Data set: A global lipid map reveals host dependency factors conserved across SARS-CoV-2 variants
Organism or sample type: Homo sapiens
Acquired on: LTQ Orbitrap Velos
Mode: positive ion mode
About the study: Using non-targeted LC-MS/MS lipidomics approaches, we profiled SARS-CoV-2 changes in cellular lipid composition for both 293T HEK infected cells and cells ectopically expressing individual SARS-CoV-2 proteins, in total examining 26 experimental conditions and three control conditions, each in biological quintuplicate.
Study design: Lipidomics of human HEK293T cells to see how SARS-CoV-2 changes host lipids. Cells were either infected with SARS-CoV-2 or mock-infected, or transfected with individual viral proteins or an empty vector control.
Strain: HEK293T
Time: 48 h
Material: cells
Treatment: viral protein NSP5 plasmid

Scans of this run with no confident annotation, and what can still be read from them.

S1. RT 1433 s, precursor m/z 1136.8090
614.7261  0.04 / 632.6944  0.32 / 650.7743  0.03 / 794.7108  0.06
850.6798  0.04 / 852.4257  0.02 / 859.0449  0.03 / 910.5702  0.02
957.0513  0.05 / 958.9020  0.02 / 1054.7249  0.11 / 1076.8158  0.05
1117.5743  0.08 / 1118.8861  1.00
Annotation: Ion formula probably C60H114NO18+. This scan alone may not settle the call. Some main peaks are unassigned, so the spectrum may be mixed.

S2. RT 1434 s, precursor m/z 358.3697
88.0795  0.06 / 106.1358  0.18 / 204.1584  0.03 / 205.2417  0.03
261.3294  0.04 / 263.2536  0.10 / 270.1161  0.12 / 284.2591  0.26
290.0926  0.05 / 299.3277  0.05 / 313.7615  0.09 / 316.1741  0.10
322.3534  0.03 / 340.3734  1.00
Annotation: Ion formula probably C22H48NO2+.

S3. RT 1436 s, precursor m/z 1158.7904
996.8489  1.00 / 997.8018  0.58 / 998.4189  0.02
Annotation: Ion formula probably C60H113NNaO18+. This ion alone may not settle the call.

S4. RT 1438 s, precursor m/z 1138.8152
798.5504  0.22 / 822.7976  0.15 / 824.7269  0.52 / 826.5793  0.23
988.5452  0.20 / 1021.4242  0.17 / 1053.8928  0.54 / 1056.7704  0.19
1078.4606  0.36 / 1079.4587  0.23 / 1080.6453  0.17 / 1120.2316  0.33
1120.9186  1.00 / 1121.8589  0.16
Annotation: Ion formula probably C60H114NO18+. The selected precursor is its M+2 isotope peak.

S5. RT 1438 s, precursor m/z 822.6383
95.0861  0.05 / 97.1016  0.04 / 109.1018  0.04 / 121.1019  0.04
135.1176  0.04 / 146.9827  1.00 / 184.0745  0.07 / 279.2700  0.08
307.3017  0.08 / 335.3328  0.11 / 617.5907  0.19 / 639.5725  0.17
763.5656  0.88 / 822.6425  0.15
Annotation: Likely formula C46H90NO7P ([M+Na]+, ion C46H90NNaO7P+). Class: Glycerophospholipids. Confidence 0.74.
Annotated peaks: 822.6425 C46H90NNaO7P+ (precursor); 763.5656 C43H81NaO7P+; 639.5725 C41H76NaO3+; 617.5907 C41H77O3+; 335.3328 C23H43O+; 307.3017 C21H39O+; 279.2700 C19H35O+; 146.9827 C2H5NaO4P+; 121.1019 C9H13+; 95.0861 C7H11+

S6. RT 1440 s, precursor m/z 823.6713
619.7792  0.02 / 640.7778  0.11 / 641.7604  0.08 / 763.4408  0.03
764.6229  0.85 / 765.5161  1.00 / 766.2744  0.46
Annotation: Ion formula probably C46H93N2NaO6P+. This scan alone may not settle the call. Some main peaks are unassigned, so the spectrum may be mixed.

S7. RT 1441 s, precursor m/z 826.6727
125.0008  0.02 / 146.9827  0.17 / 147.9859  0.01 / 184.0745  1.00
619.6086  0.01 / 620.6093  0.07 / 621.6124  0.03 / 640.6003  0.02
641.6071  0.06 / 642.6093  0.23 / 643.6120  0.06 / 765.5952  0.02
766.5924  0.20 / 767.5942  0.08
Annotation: Likely formula C48H92NO7P ([M+H]+, ion C48H93NO7P+). Class: Glycerophospholipids. Confidence 0.89.
Annotated peaks: 766.5924 C45H83O7P+•; 641.6071 C47H77+; 184.0745 C5H15NO4P+

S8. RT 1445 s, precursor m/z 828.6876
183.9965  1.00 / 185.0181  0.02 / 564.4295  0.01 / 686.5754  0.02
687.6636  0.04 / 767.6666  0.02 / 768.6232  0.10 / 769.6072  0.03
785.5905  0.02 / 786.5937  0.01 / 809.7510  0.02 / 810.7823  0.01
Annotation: Ion formula probably C48H95NO7P+. This scan alone may not settle the call. Some main peaks are unassigned, so the spectrum may be mixed.

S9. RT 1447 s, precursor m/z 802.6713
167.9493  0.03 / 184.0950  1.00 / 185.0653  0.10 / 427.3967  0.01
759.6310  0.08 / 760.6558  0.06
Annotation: Ion formula probably C46H93NO7P+. This scan alone may not settle the call.

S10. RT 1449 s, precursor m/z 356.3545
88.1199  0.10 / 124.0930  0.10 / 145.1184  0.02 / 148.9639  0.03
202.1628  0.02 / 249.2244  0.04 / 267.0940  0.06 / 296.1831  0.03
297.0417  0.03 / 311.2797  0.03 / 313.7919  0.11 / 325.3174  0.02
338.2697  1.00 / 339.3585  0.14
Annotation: Ion formula probably C22H46NO2+. Some main peaks are unassigned, so the spectrum may be mixed.

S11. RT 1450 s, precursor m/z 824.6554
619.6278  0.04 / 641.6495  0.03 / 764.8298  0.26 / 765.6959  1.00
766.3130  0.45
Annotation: Ion formula probably C46H92NNaO7P+. This ion alone may not settle the call. Some main peaks are unassigned, so the spectrum may be mixed.

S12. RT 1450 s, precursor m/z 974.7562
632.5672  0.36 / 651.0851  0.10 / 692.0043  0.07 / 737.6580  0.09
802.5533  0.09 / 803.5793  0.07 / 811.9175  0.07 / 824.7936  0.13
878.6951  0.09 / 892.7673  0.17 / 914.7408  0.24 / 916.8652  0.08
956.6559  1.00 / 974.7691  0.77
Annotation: Ion formula probably C54H104NO13+. This scan alone may not settle the call.

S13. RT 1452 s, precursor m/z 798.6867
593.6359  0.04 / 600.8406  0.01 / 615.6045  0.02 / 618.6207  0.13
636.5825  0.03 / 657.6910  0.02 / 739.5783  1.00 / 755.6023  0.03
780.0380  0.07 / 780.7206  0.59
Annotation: Ion formula probably C47H92NO8+. This scan alone may not settle the call. Some main peaks are unassigned, so the spectrum may be mixed.

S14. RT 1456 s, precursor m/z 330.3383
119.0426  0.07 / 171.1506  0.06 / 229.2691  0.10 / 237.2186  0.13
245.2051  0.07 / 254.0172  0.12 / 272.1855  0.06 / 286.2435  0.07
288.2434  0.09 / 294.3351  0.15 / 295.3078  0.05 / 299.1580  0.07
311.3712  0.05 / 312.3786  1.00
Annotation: Ion formula probably C20H44NO2+. Some main peaks are unassigned, so the spectrum may be mixed.

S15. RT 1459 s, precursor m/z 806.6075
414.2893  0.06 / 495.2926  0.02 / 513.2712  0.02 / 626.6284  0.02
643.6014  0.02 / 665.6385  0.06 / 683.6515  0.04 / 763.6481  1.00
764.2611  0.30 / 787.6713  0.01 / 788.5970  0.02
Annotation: Ion formula probably C45H86NNaO7P+. This ion alone may not settle the call. Some main peaks are unassigned, so the spectrum may be mixed.

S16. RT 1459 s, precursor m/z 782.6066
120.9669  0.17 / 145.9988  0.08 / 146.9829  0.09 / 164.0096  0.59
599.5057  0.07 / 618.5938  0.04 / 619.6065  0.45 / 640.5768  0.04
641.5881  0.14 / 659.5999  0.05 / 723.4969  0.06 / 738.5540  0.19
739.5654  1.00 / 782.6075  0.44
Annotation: Tentatively the lipid PE O-38:1 (C43H86NO7P, [M+Na]+). Confidence 0.89.
Annotated peaks: 782.6075 C43H86NNaO7P+ (precursor); 739.5654 C41H81NaO7P+; 659.5999 C41H80NaO4+; 641.5881 C41H78NaO3+; 619.6065 C41H79O3+; 164.0096 C2H8NNaO4P+; 146.9829 C2H5NaO4P+; 145.9988 C2H6NNaO3P+

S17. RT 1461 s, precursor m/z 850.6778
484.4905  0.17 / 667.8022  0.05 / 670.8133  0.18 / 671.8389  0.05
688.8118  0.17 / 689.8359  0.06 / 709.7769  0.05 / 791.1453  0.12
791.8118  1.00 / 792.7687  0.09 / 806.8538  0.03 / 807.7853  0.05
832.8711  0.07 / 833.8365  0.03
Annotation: Ion formula probably C48H93NNaO9+. This ion alone may not settle the call.

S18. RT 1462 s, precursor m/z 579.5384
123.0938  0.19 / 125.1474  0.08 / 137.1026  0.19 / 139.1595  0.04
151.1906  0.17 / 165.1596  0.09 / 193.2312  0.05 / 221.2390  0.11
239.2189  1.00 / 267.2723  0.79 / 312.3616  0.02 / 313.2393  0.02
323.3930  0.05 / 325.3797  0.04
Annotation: Composition C37H71O4+; not identified further. This scan alone may not settle the call. Some main peaks are unassigned, so the spectrum may be mixed.

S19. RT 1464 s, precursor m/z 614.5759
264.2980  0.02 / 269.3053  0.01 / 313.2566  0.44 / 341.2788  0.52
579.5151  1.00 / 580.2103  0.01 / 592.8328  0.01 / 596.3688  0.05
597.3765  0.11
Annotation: Ion formula probably C37H76NO5+. This scan alone may not settle the call. Some main peaks are unassigned, so the spectrum may be mixed.

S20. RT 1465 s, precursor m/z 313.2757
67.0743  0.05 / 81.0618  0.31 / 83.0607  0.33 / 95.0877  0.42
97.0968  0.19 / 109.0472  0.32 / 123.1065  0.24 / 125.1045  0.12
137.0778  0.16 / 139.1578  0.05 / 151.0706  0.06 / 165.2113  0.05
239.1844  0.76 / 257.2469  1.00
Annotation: Composition C19H37O3+; not identified further. This scan alone may not settle the call. Some main peaks are unassigned, so the spectrum may be mixed.

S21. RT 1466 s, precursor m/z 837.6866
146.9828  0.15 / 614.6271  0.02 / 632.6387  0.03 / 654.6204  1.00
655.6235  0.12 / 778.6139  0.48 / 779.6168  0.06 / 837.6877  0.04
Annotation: Likely the lipid SM 42:1;O2 (C47H95N2O6P, [M+Na]+). Confidence 0.82.
Annotated peaks: 837.6877 C47H95N2NaO6P+ (precursor); 778.6139 C44H86NNaO6P+; 146.9828 C2H5NaO4P+

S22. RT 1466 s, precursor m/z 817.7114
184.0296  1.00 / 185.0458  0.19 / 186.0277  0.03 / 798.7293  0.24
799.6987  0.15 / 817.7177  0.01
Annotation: Ion formula probably C47H96N2O6P+. The selected precursor is its M+2 isotope peak. Confidence 0.54.

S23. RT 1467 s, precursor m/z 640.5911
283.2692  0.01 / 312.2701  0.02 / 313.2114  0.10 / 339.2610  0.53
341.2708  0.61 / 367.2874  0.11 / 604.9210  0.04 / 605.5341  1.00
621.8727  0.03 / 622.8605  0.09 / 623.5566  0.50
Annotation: Composition C39H78NO5+; not identified further. This scan alone may not settle the call.

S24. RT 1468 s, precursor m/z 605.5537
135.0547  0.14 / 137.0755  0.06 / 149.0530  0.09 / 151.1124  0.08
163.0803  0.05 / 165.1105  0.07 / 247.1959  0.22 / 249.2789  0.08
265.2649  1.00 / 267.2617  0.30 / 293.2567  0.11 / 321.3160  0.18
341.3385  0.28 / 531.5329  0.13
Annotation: Composition C39H73O4+; not identified further. This scan alone may not settle the call. Some main peaks are unassigned, so the spectrum may be mixed.

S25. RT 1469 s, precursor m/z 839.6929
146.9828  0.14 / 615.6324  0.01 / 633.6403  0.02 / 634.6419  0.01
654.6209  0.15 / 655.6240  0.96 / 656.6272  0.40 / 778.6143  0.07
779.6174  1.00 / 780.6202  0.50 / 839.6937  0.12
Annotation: Ion formula probably C47H95N2NaO6P+. The selected precursor is its M+2 isotope peak. Confidence 0.66.

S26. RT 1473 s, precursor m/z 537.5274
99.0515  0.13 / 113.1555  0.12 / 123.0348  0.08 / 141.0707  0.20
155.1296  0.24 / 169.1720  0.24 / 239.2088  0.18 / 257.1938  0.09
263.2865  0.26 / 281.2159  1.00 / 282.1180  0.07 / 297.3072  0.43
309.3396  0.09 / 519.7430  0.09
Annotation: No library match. No formula scored well. Low-mass fragments fit 155.1296 C7H15N4+, 141.0707 C11H9+.

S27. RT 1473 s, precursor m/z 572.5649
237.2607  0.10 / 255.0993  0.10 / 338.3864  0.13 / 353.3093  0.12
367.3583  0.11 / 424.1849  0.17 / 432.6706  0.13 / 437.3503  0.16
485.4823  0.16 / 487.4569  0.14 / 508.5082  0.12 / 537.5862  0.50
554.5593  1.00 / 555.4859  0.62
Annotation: Ion formula probably C35H74NO4+. This scan alone may not settle the call.

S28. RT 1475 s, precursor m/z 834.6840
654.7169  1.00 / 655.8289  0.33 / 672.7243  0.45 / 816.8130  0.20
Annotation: Composition C48H93NNaO8+; not identified further. This ion alone may not settle the call.

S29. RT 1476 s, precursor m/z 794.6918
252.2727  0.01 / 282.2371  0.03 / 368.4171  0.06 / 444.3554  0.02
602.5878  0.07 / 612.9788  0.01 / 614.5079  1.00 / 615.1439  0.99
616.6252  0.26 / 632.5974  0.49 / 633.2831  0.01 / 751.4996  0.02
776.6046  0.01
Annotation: Ion formula probably C48H92NO7+. This scan alone may not settle the call.
